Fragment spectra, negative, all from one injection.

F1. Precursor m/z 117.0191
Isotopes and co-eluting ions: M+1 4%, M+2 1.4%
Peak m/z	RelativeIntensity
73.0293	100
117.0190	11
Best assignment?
Likely Succinic acid, O=C(O)CCC(=O)O (C4H6O4, [M-H]-). Confidence 0.73. RT = 1.5 min Energy setting: 35.
Fragment ions: 73.0293 C3H5O2-; 117.0190 precursor
Ranked candidates for C4H6O4 [M-H]-: Succinic acid, O=C(O)CCC(=O)O, p=0.73; none of these, p=0.27

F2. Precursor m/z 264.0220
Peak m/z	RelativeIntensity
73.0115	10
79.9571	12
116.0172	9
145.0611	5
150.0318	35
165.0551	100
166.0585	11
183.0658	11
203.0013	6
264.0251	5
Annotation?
Formula: undetermined. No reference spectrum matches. The spectrum may be mixed. RT = 1.6 min Energy setting: 35.

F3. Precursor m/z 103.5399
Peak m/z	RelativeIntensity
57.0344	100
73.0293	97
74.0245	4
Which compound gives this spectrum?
Formula: undetermined. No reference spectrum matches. RT = 1.6 min Energy setting: 35.

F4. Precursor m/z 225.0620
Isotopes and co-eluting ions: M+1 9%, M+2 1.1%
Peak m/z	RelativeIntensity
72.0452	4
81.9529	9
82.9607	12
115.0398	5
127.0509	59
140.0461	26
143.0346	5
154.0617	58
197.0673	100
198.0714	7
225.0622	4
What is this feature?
Likely 5-Acetylamino-6-formylamino-3-methyluracil, CC(=O)Nc1c(NC=O)[nH]c(=O)n(C)c1=O (C8H10N4O4, [M-H]-). Confidence 0.76. RT = 1.4 min Energy setting: 35.
Fragment ions: 72.0452 C3H6NO-; 115.0398 C5H7O3-; 127.0509 C5H7N2O2-; 140.0461 C5H6N3O2-; 143.0346 C6H7O4-; 154.0617 C6H8N3O2-; 197.0673 C7H9N4O3-; 225.0622 precursor
Ranked candidates for C8H10N4O4 [M-H]-: 5-Acetylamino-6-formylamino-3-methyluracil, CC(=O)Nc1c(NC=O)[nH]c(=O)n(C)c1=O, p=0.76; none of these, p=0.24

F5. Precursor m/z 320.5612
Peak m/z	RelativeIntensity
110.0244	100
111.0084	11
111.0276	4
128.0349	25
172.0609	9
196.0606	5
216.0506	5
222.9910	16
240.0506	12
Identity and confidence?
Low-mass fragments fit 111.0084 C5H3O3-, 110.0244 C5H4NO2-. Formula: undetermined. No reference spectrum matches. RT = 1.4 min Energy setting: 35.

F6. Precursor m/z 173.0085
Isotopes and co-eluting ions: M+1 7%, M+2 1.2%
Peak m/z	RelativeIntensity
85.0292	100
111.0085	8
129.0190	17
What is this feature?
Likely Aconitic acid, O=C(O)C=C(CC(=O)O)C(=O)O (C6H6O6, [M-H]-). Class: Carboxylic acids and derivatives. Confidence 0.88. RT = 1.3 min Energy setting: 35.
Fragment ions: 85.0292 C4H5O2-; 111.0085 C5H3O3-; 129.0190 C5H5O4-
Ranked candidates for C6H6O6 [M-H]-: Aconitic acid, O=C(O)C=C(CC(=O)O)C(=O)O, p=0.88; none of these, p=0.12

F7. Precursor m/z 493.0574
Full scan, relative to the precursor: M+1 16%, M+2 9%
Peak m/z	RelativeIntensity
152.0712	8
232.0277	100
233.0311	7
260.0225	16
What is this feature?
Ranked ion formulas (unconfirmed): C17H21N2O11S2-, score 0.89. If right, neutral C17H22N2O11S2, [M-H]-. Under C17H21N2O11S2-: fragment formulas: 260.0225 C9H10NO6S-, 232.0277 C8H10NO5S-, 152.0712 C8H10NO2-. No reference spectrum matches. RT = 1.6 min Energy setting: 35.

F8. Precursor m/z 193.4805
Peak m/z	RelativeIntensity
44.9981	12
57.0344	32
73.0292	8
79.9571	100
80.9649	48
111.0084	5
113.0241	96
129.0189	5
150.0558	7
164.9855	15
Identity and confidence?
Formula: undetermined. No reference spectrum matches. RT = 1.6 min Energy setting: 35.

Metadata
MS platform: Thermo Orbitrap Exploris 480
Run type: pooled QC
Run details: sample source: Solvent Mixture; chromatography: Reversed phase; ACQUITY UPLC HSS C18 (100 x 2.1mm,1.8um)
Title: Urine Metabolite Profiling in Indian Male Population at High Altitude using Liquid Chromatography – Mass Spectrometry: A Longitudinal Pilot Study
